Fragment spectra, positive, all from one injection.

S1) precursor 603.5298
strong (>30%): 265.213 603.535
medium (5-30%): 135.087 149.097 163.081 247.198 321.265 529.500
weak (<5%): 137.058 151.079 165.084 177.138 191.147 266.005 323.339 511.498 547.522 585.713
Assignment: Ion formula C39H71O4+; adduct and structure open. This scan alone may not settle the call. Some main peaks are unassigned, so the spectrum may be mixed. RT 56.2 min.

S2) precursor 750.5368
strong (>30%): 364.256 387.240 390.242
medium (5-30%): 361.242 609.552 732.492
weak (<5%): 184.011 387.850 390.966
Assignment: Tentative composition C43H77NO7P+. RT 55.7 min.

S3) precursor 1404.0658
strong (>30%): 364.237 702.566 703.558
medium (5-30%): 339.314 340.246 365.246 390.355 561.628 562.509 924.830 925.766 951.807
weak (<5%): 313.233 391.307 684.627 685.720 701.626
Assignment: Ion formula C78H153N2O14P2+; adduct and structure open. Another ion of the same compound would help confirm this. Some main peaks are unassigned, so the spectrum may be mixed. RT 57.4 min.

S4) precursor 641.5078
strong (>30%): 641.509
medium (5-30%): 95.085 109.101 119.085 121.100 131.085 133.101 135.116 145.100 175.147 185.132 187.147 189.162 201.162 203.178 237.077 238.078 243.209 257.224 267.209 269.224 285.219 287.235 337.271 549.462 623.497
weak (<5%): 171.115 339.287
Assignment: Ion formula C41H69O5+; adduct and structure open. RT 56.8 min.
Peak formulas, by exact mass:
- 95.085 = C7H11+
- 109.101 = C8H13+
- 119.085 = C9H11+
- 121.100 = C9H13+
- 131.085 = C10H11+
- 133.101 = C10H13+
- 135.116 = C10H15+
- 145.100 = C11H13+
- 171.115 = C13H15+
- 175.147 = C13H19+
- 185.132 = C14H17+
- 187.147 = C14H19+
- 189.162 = C14H21+
- 201.162 = C15H21+
- 203.178 = C15H23+
- 243.209 = C18H27+
- 257.224 = C19H29+
- 267.209 = C20H27+
- 269.224 = C20H29+
- 285.219 = C20H29O+
- 287.235 = C20H31O+
- 337.271 = C21H37O3+
- 339.287 = C21H39O3+
- 549.462 = C38H61O2+
- 623.497 = C41H67O4+
- 641.509 = precursor

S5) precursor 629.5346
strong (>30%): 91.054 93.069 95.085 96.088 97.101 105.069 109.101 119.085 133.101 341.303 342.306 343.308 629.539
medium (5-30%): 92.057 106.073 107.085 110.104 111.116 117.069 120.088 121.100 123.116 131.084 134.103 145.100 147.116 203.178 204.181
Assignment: Tentative composition C41H71O4+. RT 56.5 min.

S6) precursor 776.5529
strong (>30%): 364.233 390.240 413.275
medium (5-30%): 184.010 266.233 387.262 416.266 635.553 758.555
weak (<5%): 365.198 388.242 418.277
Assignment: Ion formula C45H79NO7P+; adduct and structure open. This scan alone may not settle the call. RT 56.4 min.

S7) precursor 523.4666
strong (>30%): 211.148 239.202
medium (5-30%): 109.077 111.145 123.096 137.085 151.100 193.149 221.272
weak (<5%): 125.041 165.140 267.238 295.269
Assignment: Ion formula C33H63O4+; adduct and structure open. This scan alone may not settle the call. RT 57.5 min.

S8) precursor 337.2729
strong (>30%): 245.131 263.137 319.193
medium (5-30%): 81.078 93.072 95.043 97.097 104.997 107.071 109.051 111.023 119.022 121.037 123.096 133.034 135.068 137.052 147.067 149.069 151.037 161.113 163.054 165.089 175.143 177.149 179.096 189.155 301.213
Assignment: Ion formula C21H37O3+; adduct and structure open. This scan alone may not settle the call. Some main peaks are unassigned, so the spectrum may be mixed. RT 57.0 min.

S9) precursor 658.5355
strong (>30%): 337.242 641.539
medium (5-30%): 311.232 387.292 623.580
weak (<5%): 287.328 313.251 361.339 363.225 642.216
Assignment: Ion formula C41H72NO5+; adduct and structure open. This scan alone may not settle the call. RT 56.5 min.

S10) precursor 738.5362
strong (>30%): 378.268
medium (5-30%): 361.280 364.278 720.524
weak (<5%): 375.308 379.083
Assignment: Ion formula C42H77NO7P+; adduct and structure open. This scan alone may not settle the call. RT 56.0 min.

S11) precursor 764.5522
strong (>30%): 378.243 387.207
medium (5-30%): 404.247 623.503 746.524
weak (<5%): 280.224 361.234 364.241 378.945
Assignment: Tentatively the lipid PC 36:4 (C44H80NO8P, [M+H-H2O]+). RT 56.7 min.
Peak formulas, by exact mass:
- 378.243 = C25H32NO2+
- 623.503 = C41H67O4+
- 746.524 = C44H75O7P+•

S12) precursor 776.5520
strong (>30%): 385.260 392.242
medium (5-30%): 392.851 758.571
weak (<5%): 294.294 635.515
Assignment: Tentative composition C45H79NO7P+. RT 57.4 min.

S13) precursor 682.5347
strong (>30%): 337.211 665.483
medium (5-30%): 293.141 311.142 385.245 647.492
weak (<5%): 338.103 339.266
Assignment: Ion formula C43H72NO5+; adduct and structure open. This scan alone may not settle the call. Some main peaks are unassigned, so the spectrum may be mixed. RT 56.0 min.

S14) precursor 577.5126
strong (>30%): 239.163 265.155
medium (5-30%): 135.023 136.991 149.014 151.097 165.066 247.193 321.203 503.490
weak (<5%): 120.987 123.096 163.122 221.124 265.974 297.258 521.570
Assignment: Ion formula C37H69O4+; adduct and structure open. This scan alone may not settle the call. RT 55.6 min.

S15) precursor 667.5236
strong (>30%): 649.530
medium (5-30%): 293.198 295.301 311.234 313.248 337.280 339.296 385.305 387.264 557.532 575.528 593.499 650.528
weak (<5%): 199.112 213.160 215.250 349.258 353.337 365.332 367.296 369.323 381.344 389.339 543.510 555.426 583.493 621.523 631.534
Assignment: Tentative composition C43H71O5+. This scan alone may not settle the call. Some main peaks are unassigned, so the spectrum may be mixed. RT 56.9 min.

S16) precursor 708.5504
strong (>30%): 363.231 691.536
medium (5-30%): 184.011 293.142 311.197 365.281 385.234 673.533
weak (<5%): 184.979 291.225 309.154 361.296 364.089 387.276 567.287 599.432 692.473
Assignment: C45H74NO5+; most likely C45H70O5 as [M+NH4]+. No structure assigned. RT 56.8 min.
Peak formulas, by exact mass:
- 363.231 = C25H31O2+
- 365.281 = C26H37O+
- 385.234 = C24H33O4+

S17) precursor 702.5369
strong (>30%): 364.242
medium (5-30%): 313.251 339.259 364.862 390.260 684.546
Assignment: Ion formula C39H77NO7P+; adduct and structure open. This scan alone may not settle the call. RT 57.4 min.

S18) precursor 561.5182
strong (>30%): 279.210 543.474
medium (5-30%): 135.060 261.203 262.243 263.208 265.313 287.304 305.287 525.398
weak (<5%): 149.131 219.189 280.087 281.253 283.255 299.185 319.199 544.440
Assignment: Tentative composition C37H69O3+. This scan alone may not settle the call. RT 57.4 min.

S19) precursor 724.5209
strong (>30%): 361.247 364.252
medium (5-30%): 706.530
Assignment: Ion formula C41H75NO7P+; adduct and structure open. This scan alone may not settle the call. RT 55.9 min.
Peak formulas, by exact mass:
- 361.247 = C19H38O4P+

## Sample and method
Species: Mus musculus
Strain: C57BL/6J
Material: lung
Method: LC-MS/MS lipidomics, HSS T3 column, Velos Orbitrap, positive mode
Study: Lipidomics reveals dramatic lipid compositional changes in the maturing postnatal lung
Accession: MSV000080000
